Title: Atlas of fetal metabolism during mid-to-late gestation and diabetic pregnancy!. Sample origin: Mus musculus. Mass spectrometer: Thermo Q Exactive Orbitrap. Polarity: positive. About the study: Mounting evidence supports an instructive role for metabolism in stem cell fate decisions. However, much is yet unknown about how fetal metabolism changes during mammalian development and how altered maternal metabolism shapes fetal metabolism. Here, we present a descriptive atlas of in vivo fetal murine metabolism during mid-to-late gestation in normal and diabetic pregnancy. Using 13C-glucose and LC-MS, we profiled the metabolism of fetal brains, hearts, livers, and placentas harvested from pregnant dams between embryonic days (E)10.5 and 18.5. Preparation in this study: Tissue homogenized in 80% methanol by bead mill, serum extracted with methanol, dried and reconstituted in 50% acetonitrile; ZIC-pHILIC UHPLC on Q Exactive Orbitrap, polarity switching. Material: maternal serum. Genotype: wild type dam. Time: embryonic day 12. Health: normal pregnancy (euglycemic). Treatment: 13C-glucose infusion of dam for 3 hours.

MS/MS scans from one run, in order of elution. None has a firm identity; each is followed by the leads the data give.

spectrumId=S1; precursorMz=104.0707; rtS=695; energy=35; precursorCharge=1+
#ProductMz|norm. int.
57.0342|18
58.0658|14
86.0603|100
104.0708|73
Tentatively 3-aminoisobutanoic acid, CC(CN)C(=O)O (C4H9NO2, [M+H]+). Confidence 0.62.
Structure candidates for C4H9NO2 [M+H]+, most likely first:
- 3-aminoisobutanoic acid, CC(CN)C(=O)O 62%
- something else 38%
Peak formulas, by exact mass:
- 57.0342: C3H5O+ (loss of CH5NO)
- 58.0658: C3H8N+ (loss of CH2O2)
- 86.0603: C4H8NO+ (loss of H2O)
- 104.0708: C4H10NO2+ (precursor)

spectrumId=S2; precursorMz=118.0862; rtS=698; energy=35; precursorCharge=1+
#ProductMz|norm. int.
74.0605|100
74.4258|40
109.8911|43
The ion is C5H12NO2+. A better scan would help confirm this. Confidence 0.98.
Peak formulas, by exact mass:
- 74.0605: C3H8NO+ (loss of C2H4O)

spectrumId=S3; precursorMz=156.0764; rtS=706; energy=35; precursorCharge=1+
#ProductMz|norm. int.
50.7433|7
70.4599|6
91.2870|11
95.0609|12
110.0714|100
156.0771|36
[M+H]+ of C6H9N3O2: histidine, NC(Cc1c[nH]cn1)C(=O)O. Class: Carboxylic acids and derivatives. Confidence 0.95.
Structure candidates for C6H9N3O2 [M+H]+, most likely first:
- histidine, NC(Cc1c[nH]cn1)C(=O)O 95%
- something else 5%
Peak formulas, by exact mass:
- 95.0609: C5H7N2+ (loss of CH3NO2)
- 110.0714: C5H8N3+ histidine immonium
- 156.0771: C6H10N3O2+ (precursor)

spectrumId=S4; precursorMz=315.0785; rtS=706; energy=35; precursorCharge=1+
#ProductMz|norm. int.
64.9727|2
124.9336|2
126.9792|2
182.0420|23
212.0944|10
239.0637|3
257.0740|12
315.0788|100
Tentatively EDTA, O=C(O)CN(CCN(CC(=O)O)CC(=O)O)CC(=O)O (C10H16N2O8, [M+Na]+). Class: Carboxylic acids and derivatives. Confidence 0.53.
Structure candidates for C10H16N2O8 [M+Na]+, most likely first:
- EDTA, O=C(O)CN(CCN(CC(=O)O)CC(=O)O)CC(=O)O 53%
- C=C(OO)N(CCN(CC(=O)O)CC(=O)O)C(=C)OO 4%
- something else 43%
Peak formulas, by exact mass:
- 182.0420: C6H9NNaO4+ (loss of C4H7NO4)
- 239.0637: C8H12N2NaO5+ (loss of C2H4O3)
- 257.0740: C8H14N2NaO6+ (loss of C2H2O2)
- 315.0788: C10H16N2NaO8+ (precursor)

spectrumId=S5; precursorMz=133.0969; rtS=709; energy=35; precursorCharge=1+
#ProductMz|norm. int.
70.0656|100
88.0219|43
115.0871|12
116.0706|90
Likely Ornithine, NCCCC(N)C(=O)O (C5H12N2O2, [M+H]+). Class: Carboxylic acids and derivatives. Confidence 0.81.
Structure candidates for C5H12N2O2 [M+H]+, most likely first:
- Ornithine, NCCCC(N)C(=O)O 81%
- something else 19%
Peak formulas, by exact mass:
- 70.0656: C4H8N+ (loss of CH5NO2)
- 115.0871: C5H11N2O+ (loss of H2O)
- 116.0706: C5H10NO2+ (loss of NH3)

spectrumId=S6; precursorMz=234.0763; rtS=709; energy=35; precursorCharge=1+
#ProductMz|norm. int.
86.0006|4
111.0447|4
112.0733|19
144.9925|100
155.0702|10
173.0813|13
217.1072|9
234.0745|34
Tentatively C[N+](C)(CCO)CCCS(=O)(=O)[O-] (C7H17NO4S, [M+Na]+). Class: Organic sulfonic acids and derivatives. Confidence 0.59.
Structure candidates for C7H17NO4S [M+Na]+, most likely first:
- C[N+](C)(CCO)CCCS(=O)(=O)[O-] 59%
- something else 41%
Peak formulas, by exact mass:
- 111.0447: C6H7O2+ (loss of CH10NNaO2S)
- 112.0733: C4H11NNaO+ (loss of C3H6O3S)
- 144.9925: C3H6NaO3S+ (loss of C4H11NO)
- 234.0745: C7H17NNaO4S+ (precursor)

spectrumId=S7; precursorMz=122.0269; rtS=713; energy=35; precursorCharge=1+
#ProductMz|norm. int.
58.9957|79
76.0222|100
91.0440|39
Ion C3H8NO2S+, likely [M+H]+ of C3H7NO2S; structure open. Class: Carboxylic acids and derivatives. Confidence 0.77.
Structure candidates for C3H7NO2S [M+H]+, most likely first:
- Cysteine, NC(CS)C(=O)O 44%
- 2-amino-2-sulfanylpropanoic acid, CC(N)(S)C(=O)O 8%
- something else 48%
Peak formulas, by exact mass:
- 58.9957: C2H3S+ (loss of CH5NO2)
- 76.0222: C2H6NS+ (loss of CH2O2)

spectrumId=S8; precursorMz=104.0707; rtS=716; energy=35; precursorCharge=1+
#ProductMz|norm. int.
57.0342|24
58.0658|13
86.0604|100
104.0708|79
Tentatively 3-aminoisobutanoic acid, CC(CN)C(=O)O (C4H9NO2, [M+H]+). Confidence 0.62.
Structure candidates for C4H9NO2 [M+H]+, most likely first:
- 3-aminoisobutanoic acid, CC(CN)C(=O)O 62%
- something else 38%
Peak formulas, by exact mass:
- 57.0342: C3H5O+ (loss of CH5NO)
- 58.0658: C3H8N+ (loss of CH2O2)
- 86.0604: C4H8NO+ (loss of H2O)
- 104.0708: C4H10NO2+ (precursor)

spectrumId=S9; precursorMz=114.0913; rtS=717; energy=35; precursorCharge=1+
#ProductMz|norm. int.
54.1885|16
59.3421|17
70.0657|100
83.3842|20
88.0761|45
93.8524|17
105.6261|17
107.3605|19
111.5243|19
Ion C6H12NO+, likely [M+H]+ of C6H11NO; structure open. Confidence 0.86.
Structure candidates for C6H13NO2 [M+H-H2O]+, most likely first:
- 4-(2-Hydroxyethyl)morpholine, OCCN1CCOCC1 16%
- something else 84%
Peak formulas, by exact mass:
- 70.0657: C4H8N+ (loss of C2H4O)
- 88.0761: C4H10NO+ (loss of C2H2)

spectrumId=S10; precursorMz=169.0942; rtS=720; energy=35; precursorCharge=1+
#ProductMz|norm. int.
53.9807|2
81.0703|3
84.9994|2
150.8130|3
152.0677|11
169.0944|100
The ion is C6H14N2NaO2+. A better scan would help confirm this. Confidence 0.96.
Peak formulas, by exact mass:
- 81.0703: C6H9+ (loss of H5N2NaO2)
- 152.0677: C6H11NNaO2+ (loss of NH3)
- 169.0944: C6H14N2NaO2+ (precursor)

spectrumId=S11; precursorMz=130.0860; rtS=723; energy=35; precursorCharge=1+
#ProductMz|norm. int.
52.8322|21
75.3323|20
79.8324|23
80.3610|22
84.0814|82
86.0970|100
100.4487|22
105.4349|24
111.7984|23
Ion C6H12NO2+, likely [M+H]+ of C6H11NO2; structure open. Confidence 0.85.
Peak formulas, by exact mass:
- 84.0814: C5H10N+ (loss of CH2O2)
- 86.0970: C5H12N+ (loss of CO2)

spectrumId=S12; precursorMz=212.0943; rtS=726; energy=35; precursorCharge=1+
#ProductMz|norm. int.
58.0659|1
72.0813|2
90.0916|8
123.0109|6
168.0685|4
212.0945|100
The ion is C7H18NO4S+. Class: Organic sulfonic acids and derivatives. Confidence 1.00.
Structure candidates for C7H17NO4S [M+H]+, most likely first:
- C[N+](C)(CCO)CCCS(=O)(=O)[O-] 30%
- something else 70%
Peak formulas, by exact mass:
- 58.0659: C3H8N+ (loss of C4H10O4S)
- 72.0813: C4H10N+ (loss of C3H8O4S)
- 90.0916: C4H12NO+ (loss of C3H6O3S)
- 123.0109: C3H7O3S+ (loss of C4H11NO)
- 168.0685: C5H14NO3S+ (loss of C2H4O)
- 212.0945: C7H18NO4S+ (precursor)

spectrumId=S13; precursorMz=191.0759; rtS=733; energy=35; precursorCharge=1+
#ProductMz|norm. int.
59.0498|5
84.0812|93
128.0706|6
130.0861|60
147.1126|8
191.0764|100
Low-mass fragments fit 59.0498 C3H7O+. No formula scored well. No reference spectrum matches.

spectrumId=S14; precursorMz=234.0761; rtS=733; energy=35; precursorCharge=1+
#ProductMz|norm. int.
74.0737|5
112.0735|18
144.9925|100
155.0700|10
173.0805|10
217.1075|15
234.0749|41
Tentatively C[N+](C)(CCO)CCCS(=O)(=O)[O-] (C7H17NO4S, [M+Na]+). Class: Organic sulfonic acids and derivatives. Confidence 0.59.
Structure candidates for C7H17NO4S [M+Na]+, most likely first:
- C[N+](C)(CCO)CCCS(=O)(=O)[O-] 59%
- something else 41%
Peak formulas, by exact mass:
- 112.0735: C4H11NNaO+ (loss of C3H6O3S)
- 144.9925: C3H6NaO3S+ (loss of C4H11NO)
- 234.0749: C7H17NNaO4S+ (precursor)

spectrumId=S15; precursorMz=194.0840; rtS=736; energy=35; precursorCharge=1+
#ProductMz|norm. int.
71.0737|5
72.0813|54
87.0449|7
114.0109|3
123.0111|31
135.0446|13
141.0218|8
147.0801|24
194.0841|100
Ion formula probably C7H16NO3S+. Confidence 0.77.
Peak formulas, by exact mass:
- 72.0813: C4H10N+ (loss of C3H6O3S)
- 87.0449: C4H7O2+ (loss of C3H9NOS)
- 123.0111: C3H7O3S+ (loss of C4H9N)
- 194.0841: C7H16NO3S+ (precursor)

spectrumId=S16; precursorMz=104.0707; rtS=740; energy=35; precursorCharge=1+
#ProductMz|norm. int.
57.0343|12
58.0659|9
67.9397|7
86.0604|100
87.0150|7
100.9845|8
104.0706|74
Tentatively 3-aminoisobutanoic acid, CC(CN)C(=O)O (C4H9NO2, [M+H]+). Confidence 0.62.
Structure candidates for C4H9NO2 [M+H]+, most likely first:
- 3-aminoisobutanoic acid, CC(CN)C(=O)O 62%
- something else 38%
Peak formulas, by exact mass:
- 57.0343: C3H5O+ (loss of CH5NO)
- 58.0659: C3H8N+ (loss of CH2O2)
- 86.0604: C4H8NO+ (loss of H2O)
- 104.0706: C4H10NO2+ (precursor)

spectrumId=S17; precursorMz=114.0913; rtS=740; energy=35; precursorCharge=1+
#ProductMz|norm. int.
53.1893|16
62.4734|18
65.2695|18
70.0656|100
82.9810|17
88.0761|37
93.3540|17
Ion C6H12NO+, likely [M+H]+ of C6H11NO; structure open. Confidence 0.72.
Structure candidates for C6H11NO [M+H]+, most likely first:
- 2,4,5-trimethyl-2,5-dihydro-1,3-oxazole, CC1=NC(C)OC1C 26%
- something else 74%
Peak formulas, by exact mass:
- 70.0656: C4H8N+ (loss of C2H4O)
- 88.0761: C4H10NO+ (loss of C2H2)

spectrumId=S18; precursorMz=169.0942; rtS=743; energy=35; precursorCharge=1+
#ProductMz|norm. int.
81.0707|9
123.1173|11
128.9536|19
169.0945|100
Ion formula probably C6H14N2NaO2+. A better scan would help confirm this.

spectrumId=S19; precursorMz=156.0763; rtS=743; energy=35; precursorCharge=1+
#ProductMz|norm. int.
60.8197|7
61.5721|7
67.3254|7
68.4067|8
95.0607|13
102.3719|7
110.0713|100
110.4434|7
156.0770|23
[M+H]+ of C6H9N3O2: histidine, NC(Cc1c[nH]cn1)C(=O)O. Class: Carboxylic acids and derivatives. Confidence 0.95.
Structure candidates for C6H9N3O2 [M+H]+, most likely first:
- histidine, NC(Cc1c[nH]cn1)C(=O)O 95%
- something else 5%
Peak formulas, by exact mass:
- 95.0607: C5H7N2+ (loss of CH3NO2)
- 110.0713: C5H8N3+ histidine immonium
- 156.0770: C6H10N3O2+ (precursor)

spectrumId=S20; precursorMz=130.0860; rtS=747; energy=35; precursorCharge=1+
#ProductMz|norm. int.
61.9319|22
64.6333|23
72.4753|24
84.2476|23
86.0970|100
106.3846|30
The ion is C6H12NO2+. A better scan would help confirm this. Much of the strong signal is not assigned to this ion.

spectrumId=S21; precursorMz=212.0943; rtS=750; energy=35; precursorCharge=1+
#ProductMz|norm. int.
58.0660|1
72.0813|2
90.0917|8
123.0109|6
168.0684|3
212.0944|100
The ion is C7H18NO4S+. Class: Organic sulfonic acids and derivatives. Confidence 1.00.
Structure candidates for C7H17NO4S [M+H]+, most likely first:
- C[N+](C)(CCO)CCCS(=O)(=O)[O-] 30%
- something else 70%
Peak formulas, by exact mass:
- 58.0660: C3H8N+ (loss of C4H10O4S)
- 72.0813: C4H10N+ (loss of C3H8O4S)
- 90.0917: C4H12NO+ (loss of C3H6O3S)
- 123.0109: C3H7O3S+ (loss of C4H11NO)
- 168.0684: C5H14NO3S+ (loss of C2H4O)
- 212.0944: C7H18NO4S+ (precursor)

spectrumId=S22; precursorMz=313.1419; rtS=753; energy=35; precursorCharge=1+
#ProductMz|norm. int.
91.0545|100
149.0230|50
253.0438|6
[M+H]+ of C19H20O4; probably Benzyl butyl phthalate, CCCCOC(=O)c1ccccc1C(=O)OCc1ccccc1 or a near isomer. Class: Benzene and substituted derivatives. Confidence 0.86.
Structure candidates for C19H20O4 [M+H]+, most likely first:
- Benzyl butyl phthalate, CCCCOC(=O)c1ccccc1C(=O)OCc1ccccc1 86%
- something else 14%
Peak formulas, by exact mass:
- 91.0545: C7H7+
- 149.0230: C8H5O3+ (loss of C11H16O)
